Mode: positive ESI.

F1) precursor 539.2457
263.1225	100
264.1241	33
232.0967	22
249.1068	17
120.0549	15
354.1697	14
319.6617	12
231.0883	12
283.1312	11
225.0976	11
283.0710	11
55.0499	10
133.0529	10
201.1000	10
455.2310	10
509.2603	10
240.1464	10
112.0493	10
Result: Small ions: 120.0549 C6H6N3+. Eluted at 3.6 min.

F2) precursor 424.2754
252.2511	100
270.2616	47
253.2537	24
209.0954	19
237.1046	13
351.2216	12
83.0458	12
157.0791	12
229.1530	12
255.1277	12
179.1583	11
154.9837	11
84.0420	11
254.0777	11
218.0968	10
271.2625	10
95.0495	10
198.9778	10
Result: Small ions: 95.0495 C6H7O+. Eluted at 5.4 min.

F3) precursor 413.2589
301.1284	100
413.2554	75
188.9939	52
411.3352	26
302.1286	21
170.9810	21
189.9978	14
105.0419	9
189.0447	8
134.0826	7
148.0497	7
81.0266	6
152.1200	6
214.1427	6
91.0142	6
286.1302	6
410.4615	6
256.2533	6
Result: Best ion formula, uncertain: C28H33N2O+. Some main peaks are unassigned, so the spectrum may be mixed. Eluted at 7.4 min.

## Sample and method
Organism or sample type: Homo sapiens
Acquired on: maXis
Sample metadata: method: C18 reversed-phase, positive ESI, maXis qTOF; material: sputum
Title: Cross Sectional CF Sputum Samples
MassIVE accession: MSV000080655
